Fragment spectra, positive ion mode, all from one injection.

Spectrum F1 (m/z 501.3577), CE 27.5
501.358 100 precursor
409.311 9 C28H41O2+ (loss of C3H8O3)
173.132 9 C13H17+
171.117 9 C13H15+
159.117 11 C12H15+
147.117 9 C11H15+
145.101 17 C11H13+
143.086 9 C11H11+
139.112 8 C9H15O+
135.117 10 C10H15+
133.102 11 C10H13+
131.086 20 C10H11+
121.102 40 C9H13+
119.086 19 C9H11+
117.070 11 C9H9+
109.102 10 C8H13+
107.086 19 C8H11+
105.070 25 C8H9+
95.086 34 C7H11+
93.071 71 C7H9+
91.055 35 C7H7+
83.086 16 C6H11+
81.071 44 C6H9+
79.055 55 C6H7+
69.071 13 C5H9+
67.055 47 C5H7+
57.034 26 C3H5O+
55.055 21 C4H7+
Annotation: Tentative composition C31H49O5+.

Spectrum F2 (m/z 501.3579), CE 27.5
501.358 100 precursor
483.349 7 C31H47O4+ (loss of H2O)
409.310 10 C28H41O2+ (loss of C3H8O3)
173.133 9 C13H17+
159.117 11 C12H15+
157.101 7 C12H13+
145.101 14 C11H13+
143.086 10 C11H11+
139.112 7 C9H15O+
135.117 11 C10H15+
133.101 15 C10H13+
131.086 23 C10H11+
121.102 32 C9H13+
119.086 19 C9H11+
117.070 11 C9H9+
109.102 10 C8H13+
107.086 20 C8H11+
105.071 18 C8H9+
95.086 33 C7H11+
93.071 60 C7H9+
91.055 32 C7H7+
83.086 15 C6H11+
81.071 43 C6H9+
79.055 54 C6H7+
69.071 14 C5H9+
67.055 49 C5H7+
57.034 23 C3H5O+
55.055 17 C4H7+
Annotation: Tentative composition C31H49O5+.

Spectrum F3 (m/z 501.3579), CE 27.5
501.357 100 precursor
483.348 9 C31H47O4+ (loss of H2O)
409.311 15 C28H41O2+ (loss of C3H8O3)
173.133 9 C13H17+
171.117 8 C13H15+
159.117 14 C12H15+
157.101 8 C12H13+
147.117 10 C11H15+
145.101 17 C11H13+
143.086 9 C11H11+
133.101 15 C10H13+
131.086 21 C10H11+
129.070 8 C10H9+
121.102 21 C9H13+
119.086 14 C9H11+
117.070 11 C9H9+
109.102 11 C8H13+
107.086 17 C8H11+
105.070 19 C8H9+
95.086 23 C7H11+
93.071 34 C7H9+
91.055 21 C7H7+
83.086 9 C6H11+
81.071 25 C6H9+
79.055 29 C6H7+
69.071 12 C5H9+
67.055 26 C5H7+
55.055 15 C4H7+
Annotation: Tentative composition C31H49O5+.

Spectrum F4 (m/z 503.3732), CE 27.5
503.373 67 precursor
187.133 8 C10H19O3+
173.133 4 C13H17+
159.117 5 C12H15+
151.112 5 C10H15O+
147.117 5 C11H15+
145.101 7 C11H13+
135.117 9 C10H15+
133.101 16 C10H13+
131.086 7 C10H11+
123.117 11 C9H15+
121.101 14 C9H13+
119.086 10 C9H11+
117.070 4
109.102 11 C8H13+
107.086 17 C8H11+
105.070 15 C8H9+
95.086 20 C7H11+
93.070 32 C7H9+
91.055 22 C7H7+
85.066 11 C5H9O+
83.086 6 C6H11+
81.071 100 C6H9+
79.055 37 C6H7+
71.050 7 C4H7O+
69.071 10 C5H9+
67.055 60 C5H7+
55.055 16 C4H7+
Annotation: Tentative composition C31H51O5+.

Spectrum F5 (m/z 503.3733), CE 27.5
503.374 72 precursor
411.326 5 C28H43O2+ (loss of C3H8O3)
187.133 8 C10H19O3+
159.117 6 C12H15+
151.112 5 C10H15O+
147.117 5 C11H15+
145.101 8 C11H13+
135.117 11 C10H15+
133.101 17 C10H13+
131.086 9 C10H11+
123.117 14 C9H15+
121.102 17 C9H13+
119.086 15 C9H11+
117.070 6 C9H9+
109.102 10 C8H13+
107.086 19 C8H11+
105.070 18 C8H9+
95.086 26 C7H11+
93.071 35 C7H9+
91.055 26 C7H7+
85.065 10 C5H9O+
83.086 9 C6H11+
81.071 100 C6H9+
79.055 37 C6H7+
71.050 8 C4H7O+
69.071 11 C5H9+
67.055 69 C5H7+
55.055 20 C4H7+
Annotation: Tentative composition C31H51O5+.

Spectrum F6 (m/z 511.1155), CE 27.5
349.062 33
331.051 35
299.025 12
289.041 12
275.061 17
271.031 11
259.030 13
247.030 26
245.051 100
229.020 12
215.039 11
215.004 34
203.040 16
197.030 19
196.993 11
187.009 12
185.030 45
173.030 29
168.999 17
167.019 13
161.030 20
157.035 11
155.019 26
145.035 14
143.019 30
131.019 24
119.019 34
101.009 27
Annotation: Precursor loses C12H20O10 to 187.009.

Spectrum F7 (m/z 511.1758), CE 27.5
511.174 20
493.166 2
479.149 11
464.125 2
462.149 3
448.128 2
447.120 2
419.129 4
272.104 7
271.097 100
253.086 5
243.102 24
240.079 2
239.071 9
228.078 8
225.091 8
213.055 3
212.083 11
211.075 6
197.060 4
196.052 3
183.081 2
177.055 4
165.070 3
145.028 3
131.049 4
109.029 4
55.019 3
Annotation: Likely metal adduct ion.

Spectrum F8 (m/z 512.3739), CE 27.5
512.374 100 precursor
453.337 7 C30H45O3+ (loss of C2H5NO)
435.326 11 C30H43O2+ (loss of C2H7NO2)
337.253 3 C24H33O+ (loss of C8H17NO3)
283.263 17 C18H35O2+
256.264 15 C16H34NO+
149.096 5 C10H13O+
145.101 3 C11H13+
133.101 3 C10H13+
123.081 7 C8H11O+
121.101 5 C9H13+
119.086 5 C9H11+
109.102 3 C8H13+
107.086 5 C8H11+
105.070 6 C8H9+
102.092 4
100.076 7
95.086 8 C7H11+
93.071 5 C7H9+
89.060 3
88.076 5
83.050 46 C5H7O+
81.071 5 C6H9+
70.066 5
67.055 4 C5H7+
58.066 27
57.071 7 C4H9+
55.055 6 C4H7+
Annotation: Tentative composition C32H50NO4+.

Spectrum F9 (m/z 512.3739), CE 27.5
512.374 100 precursor
453.336 8
435.326 11 C30H43O2+ (loss of C2H7NO2)
283.263 15 C18H35O2+
256.264 16 C16H34NO+
159.117 5 C12H15+
149.096 4 C10H13O+
133.101 4 C10H13+
123.081 8 C8H11O+
121.102 5 C9H13+
119.086 5 C9H11+
109.102 4 C8H13+
107.086 5 C8H11+
105.070 4 C8H9+
102.092 4
100.076 7
95.086 9 C7H11+
93.071 4 C7H9+
88.076 7
83.050 47 C5H7O+
81.071 5 C6H9+
71.086 3 C5H11+
70.066 4
69.071 3 C5H9+
67.055 4 C5H7+
58.066 31
57.071 6 C4H9+
55.055 8 C4H7+
Annotation: Tentative composition C32H50NO4+.

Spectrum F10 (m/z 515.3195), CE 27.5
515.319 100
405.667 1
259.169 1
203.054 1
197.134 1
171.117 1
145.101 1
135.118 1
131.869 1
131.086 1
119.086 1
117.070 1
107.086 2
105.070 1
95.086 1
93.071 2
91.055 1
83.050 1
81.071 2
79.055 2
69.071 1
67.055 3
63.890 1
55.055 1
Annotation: Low-mass fragments fit 145.101 C11H13+, 135.118 C10H15+, 131.086 C10H11+, 119.086 C9H11+, 117.070 C9H9+, 107.086 C8H11+, 105.070 C8H9+, 95.086 C7H11+, 93.071 C7H9+, 91.055 C7H7+, 83.050 C5H7O+, 81.071 C6H9+, 79.055 C6H7+, 69.071 C5H9+. Commonly read as 91.055 (benzyl or tropylium), though other structures fit.

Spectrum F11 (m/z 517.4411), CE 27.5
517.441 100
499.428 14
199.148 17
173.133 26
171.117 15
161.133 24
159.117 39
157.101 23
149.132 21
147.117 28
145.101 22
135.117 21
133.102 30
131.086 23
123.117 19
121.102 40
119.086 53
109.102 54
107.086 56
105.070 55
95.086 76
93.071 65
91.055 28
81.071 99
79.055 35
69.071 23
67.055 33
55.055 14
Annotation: Low-mass fragments fit 173.133 C13H17+, 171.117 C13H15+, 161.133 C12H17+, 159.117 C12H15+, 149.132 C11H17+, 147.117 C11H15+, 145.101 C11H13+, 135.117 C10H15+, 133.102 C10H13+, 131.086 C10H11+, 123.117 C9H15+, 121.102 C9H13+, 119.086 C9H11+, 109.102 C8H13+, 107.086 C8H11+, 105.070 C8H9+, 95.086 C7H11+, 93.071 C7H9+, 91.055 C7H7+, 79.055 C6H7+. Commonly read as 91.055 (benzyl or tropylium), though other structures fit.

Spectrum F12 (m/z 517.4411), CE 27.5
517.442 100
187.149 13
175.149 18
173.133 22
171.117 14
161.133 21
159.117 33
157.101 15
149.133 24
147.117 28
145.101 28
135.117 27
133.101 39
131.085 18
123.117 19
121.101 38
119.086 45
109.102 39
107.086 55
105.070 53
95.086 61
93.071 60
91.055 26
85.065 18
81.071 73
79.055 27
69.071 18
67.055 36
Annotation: Low-mass fragments fit 173.133 C13H17+, 171.117 C13H15+, 161.133 C12H17+, 159.117 C12H15+, 157.101 C12H13+, 149.133 C11H17+, 147.117 C11H15+, 135.117 C10H15+, 133.101 C10H13+, 131.085 C10H11+, 123.117 C9H15+, 121.101 C9H13+, 119.086 C9H11+, 109.102 C8H13+, 107.086 C8H11+, 105.070 C8H9+, 95.086 C7H11+, 93.071 C7H9+, 91.055 C7H7+, 85.065 C5H9O+. Commonly read as 91.055 (benzyl or tropylium), though other structures fit.

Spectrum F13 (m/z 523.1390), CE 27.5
523.139 100 precursor
505.128 9
495.144 13 C30H23O7+ (loss of CO)
492.119 9
491.112 9
477.141 4
477.096 10
476.090 7 C29H16O7+•
473.104 5 C30H17O6+ (loss of CH6O2)
463.118 7 C29H19O6+ (loss of C2H4O2)
462.113 7
460.095 2 C29H16O6+•
459.085 9
449.100 5
448.093 5
447.086 5
445.112 3
431.091 8
420.100 3 C27H16O5+•
419.092 4 C27H15O5+ (loss of C4H8O3)
416.066 3
403.097 4 C27H15O4+ (loss of C4H8O4)
391.097 2 C26H15O4+ (loss of C5H8O4)
267.065 10 C16H11O4+
254.094 6 C16H14O3+•
253.050 2 C15H9O4+
239.070 4 C15H11O3+
201.055 4 C12H9O3+
Annotation: C31H23O8+; most likely C31H22O8 as [M+H]+. No structure assigned.

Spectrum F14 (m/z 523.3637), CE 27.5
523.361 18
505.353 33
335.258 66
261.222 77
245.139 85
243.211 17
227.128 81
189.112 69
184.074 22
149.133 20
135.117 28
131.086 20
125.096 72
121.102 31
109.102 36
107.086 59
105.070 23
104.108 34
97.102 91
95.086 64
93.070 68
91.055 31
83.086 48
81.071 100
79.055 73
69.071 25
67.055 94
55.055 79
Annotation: Low-mass fragments fit 149.133 C11H17+, 135.117 C10H15+, 131.086 C10H11+, 125.096 C8H13O+, 121.102 C9H13+, 109.102 C8H13+, 107.086 C8H11+, 105.070 C8H9+, 104.108 C5H14NO+, 97.102 C7H13+, 95.086 C7H11+, 93.070 C7H9+, 91.055 C7H7+. Commonly read as 104.108 (choline), 91.055 (benzyl or tropylium), though other structures fit.

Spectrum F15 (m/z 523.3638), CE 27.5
523.365 24 precursor
335.258 60 C21H35O3+ (loss of C9H16O4)
261.222 58 C18H29O+
245.139 83 C12H21O5+
243.211 20 C18H27+
227.128 60 C12H19O4+
189.113 57 C9H17O4+
149.132 18 C11H17+
145.101 18 C11H13+
135.117 27 C10H15+
131.085 21 C10H11+
125.096 70 C8H13O+
121.101 23 C9H13+
119.086 18 C9H11+
109.101 35 C8H13+
107.086 67 C8H11+
105.070 18 C8H9+
97.102 81 C7H13+
95.086 69 C7H11+
93.070 53 C7H9+
91.055 30 C7H7+
83.086 46 C6H11+
81.071 94 C6H9+
79.055 65 C6H7+
69.071 25 C5H9+
67.055 100 C5H7+
57.034 17 C3H5O+
55.055 83 C4H7+
Annotation: Tentative composition C30H51O7+.

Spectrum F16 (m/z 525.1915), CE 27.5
525.192 100 precursor
507.182 92 C32H27O6+ (loss of H2O)
493.165 44 C31H25O6+ (loss of CH4O)
492.157 31 C31H24O6+•
479.188 19 C31H27O5+ (loss of CH2O2)
477.131 8
476.164 26 C31H24O5+•
475.155 29 C31H23O5+ (loss of CH6O2)
466.177 7
465.171 23 C30H25O5+ (loss of C2H4O2)
464.164 12 C30H24O5+•
463.156 7 C30H23O5+ (loss of C2H6O2)
461.138 14
460.130 9 C30H20O5+•
449.139 12 C29H21O5+ (loss of C3H8O2)
448.171 11
447.163 12
443.130 9 C30H19O4+ (loss of C2H10O3)
433.146 12 C29H21O4+ (loss of C3H8O3)
432.137 10 C29H20O4+•
431.129 6 C29H19O4+ (loss of C3H10O3)
418.119 10
417.109 8
415.134 10 C29H19O3+ (loss of C3H10O4)
404.142 7
389.116 10
255.102 7 C16H15O3+
201.091 8 C13H13O2+
Annotation: Tentative composition C32H29O7+.

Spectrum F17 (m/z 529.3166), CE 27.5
529.313 2 precursor
186.055 2
178.058 1
177.055 100 C10H9O3+
149.060 6 C9H9O2+
145.029 45 C9H5O2+
135.044 1
134.036 1
131.086 1
121.101 1
119.086 1
117.034 20 C8H5O+
109.101 1
107.086 2
105.070 2
95.086 5 C7H11+
93.070 4 C7H9+
91.055 3
89.039 7 C7H5+
81.071 7 C6H9+
79.055 4 C6H7+
69.071 1
67.055 9 C5H7+
57.035 1
55.055 3
Annotation: Tentative composition C31H45O7+.

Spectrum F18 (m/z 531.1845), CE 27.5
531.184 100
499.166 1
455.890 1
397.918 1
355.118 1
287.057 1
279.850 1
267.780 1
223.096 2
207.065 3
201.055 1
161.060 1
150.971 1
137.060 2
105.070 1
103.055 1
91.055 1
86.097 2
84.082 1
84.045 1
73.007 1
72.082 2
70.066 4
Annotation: Low-mass fragments fit 137.060 C8H9O2+, 105.070 C8H9+, 103.055 C8H7+, 86.097 C5H12N+, 84.045 C4H6NO+, 70.066 C4H8N+. Commonly read as 86.097 (leucine or isoleucine immonium), 84.045 (glutamate or glutamine fragment), 70.066 (proline immonium), though other structures fit.

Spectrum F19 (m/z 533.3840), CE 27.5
533.384 57 precursor
515.374 100 C32H51O5+ (loss of H2O)
459.346 16
441.334 17
227.128 39 C12H19O4+
189.112 20 C9H17O4+
159.117 15 C12H15+
147.117 21 C11H15+
145.101 23 C11H13+
135.117 25 C10H15+
133.101 17 C10H13+
131.086 29 C10H11+
125.096 20 C8H13O+
121.102 26 C9H13+
119.086 29 C9H11+
109.102 26 C8H13+
107.086 51 C8H11+
105.070 40 C8H9+
97.102 23 C7H13+
95.086 54 C7H11+
93.071 67 C7H9+
91.055 38 C7H7+
83.086 17 C6H11+
81.071 66 C6H9+
79.055 47 C6H7+
69.071 25 C5H9+
67.055 62 C5H7+
55.055 42 C4H7+
Annotation: C32H53O6+; most likely C32H52O6 as [M+H]+. No structure assigned.

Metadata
Source given for the study: Arundina graminifolia
Instrument: Q Exactive
Project: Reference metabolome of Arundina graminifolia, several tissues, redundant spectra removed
